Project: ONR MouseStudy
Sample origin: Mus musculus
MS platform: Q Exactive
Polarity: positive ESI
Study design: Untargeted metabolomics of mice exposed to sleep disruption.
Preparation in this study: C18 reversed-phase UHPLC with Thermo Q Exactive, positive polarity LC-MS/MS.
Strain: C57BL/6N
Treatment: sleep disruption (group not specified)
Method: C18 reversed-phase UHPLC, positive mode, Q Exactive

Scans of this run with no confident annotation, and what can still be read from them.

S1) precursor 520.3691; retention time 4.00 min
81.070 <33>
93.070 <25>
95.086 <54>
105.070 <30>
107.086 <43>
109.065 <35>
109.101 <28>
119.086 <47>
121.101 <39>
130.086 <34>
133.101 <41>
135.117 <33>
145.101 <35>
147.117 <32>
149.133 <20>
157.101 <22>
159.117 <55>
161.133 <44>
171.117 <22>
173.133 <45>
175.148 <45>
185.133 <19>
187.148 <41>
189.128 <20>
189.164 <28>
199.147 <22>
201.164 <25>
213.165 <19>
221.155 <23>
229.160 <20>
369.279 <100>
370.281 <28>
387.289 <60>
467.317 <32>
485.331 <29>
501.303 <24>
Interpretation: Neutral losses: H2O + NH3 to 485.331. By mass alone: 173.133 C13H17+, 171.117 C13H15+, 161.133 C12H17+, 159.117 C12H15+, 157.101 C12H13+, 149.133 C11H17+, 147.117 C11H15+, 145.101 C11H13+, 135.117 C10H15+, 119.086 C9H11+, 109.101 C8H13+, 107.086 C8H11+, 105.070 C8H9+, 95.086 C7H11+, 93.070 C7H9+, 81.070 C6H9+. Formula candidates: C27H54NO6S+ (100% of fragment height). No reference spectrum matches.

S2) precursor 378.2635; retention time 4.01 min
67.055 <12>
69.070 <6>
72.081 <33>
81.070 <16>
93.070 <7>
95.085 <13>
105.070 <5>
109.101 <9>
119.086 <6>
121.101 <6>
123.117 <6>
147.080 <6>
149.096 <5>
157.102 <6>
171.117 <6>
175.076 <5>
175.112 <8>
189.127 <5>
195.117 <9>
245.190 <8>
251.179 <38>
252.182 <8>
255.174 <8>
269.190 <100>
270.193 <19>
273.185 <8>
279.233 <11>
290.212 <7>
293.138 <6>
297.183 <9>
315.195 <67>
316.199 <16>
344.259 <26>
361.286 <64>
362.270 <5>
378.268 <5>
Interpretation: Ion formula C22H36NO4+; adduct and structure open. Likely class: Prenol lipids. This scan alone may not settle the call. Estimated probability 0.96.
Peaks:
67.055 C5H7+
69.070 C5H9+
81.070 C6H9+
93.070 C7H9+
95.085 C7H11+
105.070 C8H9+
109.101 C8H13+
119.086 C9H11+
123.117 C9H15+
147.080 C10H11O+
149.096 C10H13O+
157.102 C12H13+
171.117 C13H15+
175.076 C11H11O2+
175.112 C12H15O+
189.127 C13H17O+
195.117 C15H15+
245.190 C17H25O+
251.179 C19H23+
269.190 C19H25O+
273.185 C18H25O2+
279.233 C18H31O2+ (loss of C4H5NO2)
290.212 C18H28NO2+ (loss of C4H8O2)
297.183 C20H25O2+ (loss of C2H11NO2)
315.195 C20H27O3+ (loss of C2H9NO)
378.268 precursor

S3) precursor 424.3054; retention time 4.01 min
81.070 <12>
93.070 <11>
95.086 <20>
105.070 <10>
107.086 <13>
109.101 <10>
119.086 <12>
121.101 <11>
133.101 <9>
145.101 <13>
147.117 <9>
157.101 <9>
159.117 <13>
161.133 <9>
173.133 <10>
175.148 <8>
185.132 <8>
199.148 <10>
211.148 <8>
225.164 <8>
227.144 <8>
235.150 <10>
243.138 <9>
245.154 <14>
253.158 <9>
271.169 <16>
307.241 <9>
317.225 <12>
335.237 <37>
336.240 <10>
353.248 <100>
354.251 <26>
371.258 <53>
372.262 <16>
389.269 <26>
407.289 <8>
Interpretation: Likely CC(CCC(=O)O)C1CCC2C3C(=O)C(O)C4CC(O)CCC4(C)C3CCC12C or a close isomer (C24H38O5, [M+NH4]+). Estimated probability 0.71.
Ranked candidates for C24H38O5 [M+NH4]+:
CC(CCC(=O)O)C1CCC2C3C(=O)C(O)C4CC(O)CCC4(C)C3CCC12C: 0.14
something else: 0.86
Peaks:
81.070 C6H9+
93.070 C7H9+
95.086 C7H11+
105.070 C8H9+
107.086 C8H11+
109.101 C8H13+
119.086 C9H11+
145.101 C11H13+
147.117 C11H15+
157.101 C12H13+
159.117 C12H15+
161.133 C12H17+
173.133 C13H17+
175.148 C13H19+
185.132 C14H17+
199.148 C15H19+
211.148 C16H19+
225.164 C17H21+
227.144 C16H19O+
307.241 C23H31+
335.237 C24H31O+ (loss of H11NO4)
353.248 C24H33O2+ (loss of H9NO3)
371.258 C24H35O3+ (loss of 2 H2O + NH3)
389.269 C24H37O4+ (loss of H2O + NH3)

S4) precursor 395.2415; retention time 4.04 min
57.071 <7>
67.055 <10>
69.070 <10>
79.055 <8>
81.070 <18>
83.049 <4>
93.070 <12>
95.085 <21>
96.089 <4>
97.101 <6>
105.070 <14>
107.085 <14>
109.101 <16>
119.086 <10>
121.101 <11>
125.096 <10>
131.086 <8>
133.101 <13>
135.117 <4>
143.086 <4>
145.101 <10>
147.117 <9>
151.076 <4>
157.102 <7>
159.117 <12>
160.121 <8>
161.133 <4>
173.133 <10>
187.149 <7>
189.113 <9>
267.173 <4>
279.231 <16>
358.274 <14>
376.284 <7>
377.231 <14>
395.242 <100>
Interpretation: C20H36NaO6+; most likely C20H36O6 as [M+Na]+. No structure assigned. Estimated probability 0.78.
Peaks:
57.071 C4H9+
67.055 C5H7+
69.070 C5H9+
79.055 C6H7+
81.070 C6H9+
83.049 C5H7O+
93.070 C7H9+
95.085 C7H11+
97.101 C7H13+
105.070 C8H9+
107.085 C8H11+
109.101 C8H13+
119.086 C9H11+
125.096 C8H13O+
131.086 C10H11+
135.117 C10H15+
143.086 C11H11+
145.101 C11H13+
147.117 C11H15+
151.076 C9H11O2+
157.102 C12H13+
159.117 C12H15+
161.133 C12H17+
173.133 C13H17+
187.149 C14H19+
189.113 C9H17O4+
377.231 C20H34NaO5+ (loss of H2O)
395.242 precursor

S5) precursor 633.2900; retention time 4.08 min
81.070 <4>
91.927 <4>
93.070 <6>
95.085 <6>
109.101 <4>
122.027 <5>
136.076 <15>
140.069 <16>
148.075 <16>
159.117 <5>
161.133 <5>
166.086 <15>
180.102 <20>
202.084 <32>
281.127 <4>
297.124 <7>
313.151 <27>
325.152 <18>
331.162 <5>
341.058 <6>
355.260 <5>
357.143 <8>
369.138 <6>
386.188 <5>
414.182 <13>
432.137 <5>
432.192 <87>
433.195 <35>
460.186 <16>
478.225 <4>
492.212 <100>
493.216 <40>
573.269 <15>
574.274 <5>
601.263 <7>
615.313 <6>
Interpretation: Neutral losses: C2H4O2 to 573.269. By mass alone: 95.085 C7H11+, 93.070 C7H9+. Formula: undetermined. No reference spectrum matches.

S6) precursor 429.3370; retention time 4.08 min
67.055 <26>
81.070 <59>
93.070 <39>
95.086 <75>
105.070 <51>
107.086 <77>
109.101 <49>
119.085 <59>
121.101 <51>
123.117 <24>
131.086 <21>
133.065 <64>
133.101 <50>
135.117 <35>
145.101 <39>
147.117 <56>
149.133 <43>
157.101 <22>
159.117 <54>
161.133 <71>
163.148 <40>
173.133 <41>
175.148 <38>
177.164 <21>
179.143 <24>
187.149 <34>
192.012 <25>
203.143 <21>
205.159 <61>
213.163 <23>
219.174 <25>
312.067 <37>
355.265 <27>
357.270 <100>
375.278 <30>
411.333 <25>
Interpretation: Ion formula C28H45O3+; adduct and structure open. Estimated probability 1.00.
Peaks:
67.055 C5H7+
81.070 C6H9+
93.070 C7H9+
95.086 C7H11+
105.070 C8H9+
107.086 C8H11+
109.101 C8H13+
119.085 C9H11+
123.117 C9H15+
131.086 C10H11+
133.065 C9H9O+
135.117 C10H15+
145.101 C11H13+
147.117 C11H15+
149.133 C11H17+
157.101 C12H13+
159.117 C12H15+
161.133 C12H17+
163.148 C12H19+
173.133 C13H17+
175.148 C13H19+
177.164 C13H21+
179.143 C12H19O+
187.149 C14H19+
203.143 C14H19O+
205.159 C14H21O+
213.163 C16H21+
219.174 C15H23O+
355.265 C24H35O2+ (loss of C4H10O)

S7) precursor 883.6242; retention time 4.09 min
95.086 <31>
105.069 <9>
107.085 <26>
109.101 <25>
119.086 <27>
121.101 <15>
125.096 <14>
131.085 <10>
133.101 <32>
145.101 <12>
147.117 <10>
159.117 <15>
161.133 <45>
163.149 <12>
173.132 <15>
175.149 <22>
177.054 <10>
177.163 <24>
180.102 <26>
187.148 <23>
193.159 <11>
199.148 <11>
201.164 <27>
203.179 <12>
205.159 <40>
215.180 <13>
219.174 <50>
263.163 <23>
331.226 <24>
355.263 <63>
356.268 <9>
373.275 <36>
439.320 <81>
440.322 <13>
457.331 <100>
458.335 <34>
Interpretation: A weak lead: CAR 17:2;O2, C24H43NO6, [2M+H]+. Another ion of the same compound would help confirm this. Estimated probability 0.64.
Peaks:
95.086 C7H11+
105.069 C8H9+
107.085 C8H11+
109.101 C8H13+
119.086 C9H11+
125.096 C8H13O+
131.085 C10H11+
145.101 C11H13+
147.117 C11H15+
159.117 C12H15+
161.133 C12H17+
163.149 C12H19+
173.132 C13H17+
175.149 C13H19+
177.054 C10H9O3+
177.163 C13H21+
180.102 C10H14NO2+
187.148 C14H19+
193.159 C13H21O+
199.148 C15H19+
201.164 C15H21+
203.179 C15H23+
205.159 C14H21O+
215.180 C16H23+
219.174 C15H23O+
263.163 C16H23O3+
331.226 C21H31O3+
355.263 C24H35O2+
373.275 C24H37O3+
439.320 C29H43O3+
457.331 C29H45O4+

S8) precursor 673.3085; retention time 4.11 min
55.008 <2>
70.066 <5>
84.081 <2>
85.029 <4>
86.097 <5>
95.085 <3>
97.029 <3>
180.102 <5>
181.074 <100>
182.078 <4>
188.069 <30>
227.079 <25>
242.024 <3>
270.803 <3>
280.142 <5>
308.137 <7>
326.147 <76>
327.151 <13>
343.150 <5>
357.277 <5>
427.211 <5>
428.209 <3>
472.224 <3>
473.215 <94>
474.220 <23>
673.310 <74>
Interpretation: C37H42N6NaO5+; most likely C37H42N6O5 as [M+Na]+. No structure assigned. Estimated probability 0.85.
Peaks:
70.066 C4H8N+
86.097 C5H12N+
180.102 C10H14NO2+
181.074 C10H10N2Na+
188.069 C9H11NNaO2+
227.079 C11H12N2NaO2+
280.142 C15H19N3NaO+
673.310 precursor

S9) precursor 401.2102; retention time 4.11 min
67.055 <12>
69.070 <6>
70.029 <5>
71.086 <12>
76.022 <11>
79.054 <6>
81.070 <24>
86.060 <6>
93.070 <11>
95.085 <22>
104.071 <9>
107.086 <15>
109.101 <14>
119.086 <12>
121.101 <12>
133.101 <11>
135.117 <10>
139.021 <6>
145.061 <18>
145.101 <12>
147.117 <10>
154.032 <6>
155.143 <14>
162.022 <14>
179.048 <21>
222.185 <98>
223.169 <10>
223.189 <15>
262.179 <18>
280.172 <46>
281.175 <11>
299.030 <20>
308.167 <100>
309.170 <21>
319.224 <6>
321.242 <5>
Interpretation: C19H33N2O5S+; most likely C19H32N2O5S as [M+H]+. No structure assigned. Likely class: Carboxylic acids and derivatives. This scan alone may not settle the call. Estimated probability 0.76.
Peaks:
67.055 C5H7+
69.070 C5H9+
70.029 C3H4NO+
71.086 C5H11+
76.022 C2H6NS+
79.054 C6H7+
81.070 C6H9+
86.060 C4H8NO+
93.070 C7H9+
95.085 C7H11+
104.071 C4H10NO2+
107.086 C8H11+
109.101 C8H13+
119.086 C9H11+
135.117 C10H15+
139.021 C7H7OS+
145.061 C5H9N2O3+
145.101 C11H13+
147.117 C11H15+
154.032 C7H8NOS+
155.143 C10H19O+
162.022 C5H8NO3S+
222.185 C14H24NO+
223.169 C14H23O2+
262.179 C16H24NO2+
280.172 C16H26NOS+
308.167 C17H26NO2S+ (loss of C2H7NO3)
319.224 C15H31N2O5+ (loss of C4H2S)

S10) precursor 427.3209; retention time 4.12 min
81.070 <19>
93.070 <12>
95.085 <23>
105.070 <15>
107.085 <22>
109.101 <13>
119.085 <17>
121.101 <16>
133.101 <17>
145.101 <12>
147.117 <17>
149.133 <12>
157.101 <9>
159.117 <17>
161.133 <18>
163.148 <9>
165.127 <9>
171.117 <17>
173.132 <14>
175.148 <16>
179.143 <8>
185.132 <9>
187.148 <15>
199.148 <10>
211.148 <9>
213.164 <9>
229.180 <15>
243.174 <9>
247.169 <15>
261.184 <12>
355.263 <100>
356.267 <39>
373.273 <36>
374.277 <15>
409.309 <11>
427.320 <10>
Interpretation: Ion formula C28H43O3+; adduct and structure open. This scan alone may not settle the call. Estimated probability 0.96.
Peaks:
81.070 C6H9+
93.070 C7H9+
95.085 C7H11+
105.070 C8H9+
107.085 C8H11+
109.101 C8H13+
119.085 C9H11+
145.101 C11H13+
147.117 C11H15+
149.133 C11H17+
157.101 C12H13+
159.117 C12H15+
161.133 C12H17+
163.148 C12H19+
165.127 C11H17O+
171.117 C13H15+
173.132 C13H17+
175.148 C13H19+
179.143 C12H19O+
185.132 C14H17+
187.148 C14H19+
199.148 C15H19+
211.148 C16H19+
213.164 C16H21+
229.180 C13H25O3+
243.174 C17H23O+
247.169 C16H23O2+
261.184 C17H25O2+
355.263 C24H35O2+ (loss of C4H8O)
373.273 C24H37O3+ (loss of C4H6)
409.309 C28H41O2+ (loss of H2O)
427.320 precursor

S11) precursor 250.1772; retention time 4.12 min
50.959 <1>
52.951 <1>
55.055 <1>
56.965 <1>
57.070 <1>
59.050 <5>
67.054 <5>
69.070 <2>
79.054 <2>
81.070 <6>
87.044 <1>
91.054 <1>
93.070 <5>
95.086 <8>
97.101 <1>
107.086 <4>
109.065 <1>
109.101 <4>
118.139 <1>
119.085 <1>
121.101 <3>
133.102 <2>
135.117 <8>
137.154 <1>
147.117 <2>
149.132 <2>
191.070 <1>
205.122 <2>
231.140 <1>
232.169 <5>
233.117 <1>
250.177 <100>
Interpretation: C13H25NNaO2+; most likely C13H25NO2 as [M+Na]+. No structure assigned. Another ion of the same compound would help confirm this. Estimated probability 0.74.
Peaks:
55.055 C4H7+
57.070 C4H9+
59.050 C3H7O+
67.054 C5H7+
69.070 C5H9+
79.054 C6H7+
81.070 C6H9+
87.044 C4H7O2+
91.054 C7H7+
93.070 C7H9+
95.086 C7H11+
97.101 C7H13+
107.086 C8H11+
109.065 C7H9O+
109.101 C8H13+
119.085 C9H11+
135.117 C10H15+
147.117 C11H15+
149.132 C11H17+
250.177 precursor

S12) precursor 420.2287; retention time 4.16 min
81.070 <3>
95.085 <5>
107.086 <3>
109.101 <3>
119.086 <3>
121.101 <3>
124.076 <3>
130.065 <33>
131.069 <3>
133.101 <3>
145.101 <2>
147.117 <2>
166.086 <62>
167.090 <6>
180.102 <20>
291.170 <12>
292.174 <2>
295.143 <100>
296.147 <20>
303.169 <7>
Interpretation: Tentative composition C25H30N3O3+. Estimated probability 0.61.
Peaks:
95.085 C7H11+
130.065 C9H8N+
166.086 C9H12NO2+
180.102 C10H14NO2+
291.170 C16H23N2O3+
295.143 C18H19N2O2+
303.169 C17H23N2O3+

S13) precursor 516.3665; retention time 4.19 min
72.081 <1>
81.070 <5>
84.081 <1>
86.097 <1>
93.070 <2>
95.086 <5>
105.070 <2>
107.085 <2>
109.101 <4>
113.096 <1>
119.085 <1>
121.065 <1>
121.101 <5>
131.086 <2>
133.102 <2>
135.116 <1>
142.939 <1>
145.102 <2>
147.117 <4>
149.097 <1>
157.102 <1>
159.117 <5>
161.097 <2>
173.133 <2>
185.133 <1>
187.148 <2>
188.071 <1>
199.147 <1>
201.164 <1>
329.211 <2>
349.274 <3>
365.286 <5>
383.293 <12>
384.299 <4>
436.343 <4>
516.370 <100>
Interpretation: Tentative composition C31H50NO5+. Estimated probability 0.53.
Ranked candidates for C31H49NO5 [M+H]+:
CC(=O)OC1CC2(C)C(CC(O)C3C4(C)CC(N)C(O)C(C)C4CCC32C)C1=C(CC=C(C)C)C(C)=O: 0.19
CC(=O)OC1CC2(C)C(C1=C(CC=C(C)C)C(C)=O)C(N)C(O)C1C3(C)CCC(O)C(C)C3CCC12C: 0.08
CC(=O)OC1CC2(C)C(CC(O)C3C4(C)C(N)CC(O)C(C)C4CCC32C)C1=C(CC=C(C)C)C(C)=O: 0.04
something else: 0.69
Peaks:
72.081 C4H10N+
81.070 C6H9+
84.081 C5H10N+
86.097 C5H12N+
93.070 C7H9+
95.086 C7H11+
105.070 C8H9+
107.085 C8H11+
109.101 C8H13+
113.096 C7H13O+
119.085 C9H11+
121.065 C8H9O+
131.086 C10H11+
135.116 C10H15+
145.102 C11H13+
147.117 C11H15+
149.097 C10H13O+
157.102 C12H13+
159.117 C12H15+
161.097 C11H13O+
173.133 C13H17+
185.133 C14H17+
187.148 C14H19+
188.071 C11H10NO2+
199.147 C15H19+
201.164 C15H21+
329.211 C21H29O3+
349.274 C22H37O3+
365.286 C26H37O+
383.293 C26H39O2+
436.343 C26H46NO4+ (loss of C5H4O)
516.370 precursor

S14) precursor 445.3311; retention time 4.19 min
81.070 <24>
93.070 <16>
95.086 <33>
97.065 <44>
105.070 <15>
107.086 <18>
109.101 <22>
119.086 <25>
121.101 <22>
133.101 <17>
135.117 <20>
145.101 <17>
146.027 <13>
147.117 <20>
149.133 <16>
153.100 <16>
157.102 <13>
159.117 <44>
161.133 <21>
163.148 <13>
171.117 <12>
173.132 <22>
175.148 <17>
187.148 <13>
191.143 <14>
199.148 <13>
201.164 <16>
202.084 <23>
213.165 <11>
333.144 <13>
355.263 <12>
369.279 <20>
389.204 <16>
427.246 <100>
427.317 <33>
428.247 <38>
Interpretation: C28H45O4+; most likely C28H44O4 as [M+H]+. No structure assigned. Estimated probability 0.72.
Peaks:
81.070 C6H9+
93.070 C7H9+
95.086 C7H11+
97.065 C6H9O+
105.070 C8H9+
107.086 C8H11+
109.101 C8H13+
119.086 C9H11+
135.117 C10H15+
145.101 C11H13+
147.117 C11H15+
149.133 C11H17+
157.102 C12H13+
159.117 C12H15+
161.133 C12H17+
163.148 C12H19+
171.117 C13H15+
173.132 C13H17+
175.148 C13H19+
187.148 C14H19+
191.143 C13H19O+
199.148 C15H19+
201.164 C15H21+
213.165 C16H21+
355.263 C24H35O2+ (loss of C4H10O2)
369.279 C25H37O2+ (loss of C3H8O2)

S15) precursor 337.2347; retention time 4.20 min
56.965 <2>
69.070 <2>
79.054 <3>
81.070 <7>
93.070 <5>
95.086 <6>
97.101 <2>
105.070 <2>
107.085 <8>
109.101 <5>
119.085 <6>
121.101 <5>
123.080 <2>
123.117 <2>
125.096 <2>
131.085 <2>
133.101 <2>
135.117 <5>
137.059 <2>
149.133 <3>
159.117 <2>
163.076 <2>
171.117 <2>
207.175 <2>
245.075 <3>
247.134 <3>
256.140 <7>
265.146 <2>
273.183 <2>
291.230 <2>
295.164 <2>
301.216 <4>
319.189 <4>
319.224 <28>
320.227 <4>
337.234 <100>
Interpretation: C18H34NaO4+; most likely C18H34O4 as [M+Na]+. No structure assigned. This scan alone may not settle the call. Estimated probability 0.90.
Peaks:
69.070 C5H9+
79.054 C6H7+
81.070 C6H9+
93.070 C7H9+
95.086 C7H11+
97.101 C7H13+
105.070 C8H9+
107.085 C8H11+
109.101 C8H13+
119.085 C9H11+
123.080 C8H11O+
123.117 C9H15+
125.096 C8H13O+
131.085 C10H11+
135.117 C10H15+
137.059 C8H9O2+
149.133 C11H17+
159.117 C12H15+
171.117 C13H15+
207.175 C14H23O+
291.230 C17H32NaO2+ (loss of CH2O2)
319.224 C18H32NaO3+ (loss of H2O)
337.234 precursor

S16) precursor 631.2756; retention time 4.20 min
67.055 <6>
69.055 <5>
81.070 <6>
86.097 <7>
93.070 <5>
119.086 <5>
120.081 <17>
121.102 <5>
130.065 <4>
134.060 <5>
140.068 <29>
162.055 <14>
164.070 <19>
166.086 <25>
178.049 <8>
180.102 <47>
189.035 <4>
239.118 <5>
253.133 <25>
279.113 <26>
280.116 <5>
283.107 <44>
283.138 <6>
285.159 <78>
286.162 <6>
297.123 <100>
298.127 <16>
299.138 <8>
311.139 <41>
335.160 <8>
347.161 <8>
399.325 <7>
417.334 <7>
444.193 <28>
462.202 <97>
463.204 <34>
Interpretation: By mass alone: 120.081 C8H10N+, 93.070 C7H9+, 86.097 C5H12N+, 81.070 C6H9+, 67.055 C5H7+. Possible markers: 120.081 (phenylalanine immonium). Formula: undetermined. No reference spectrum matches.
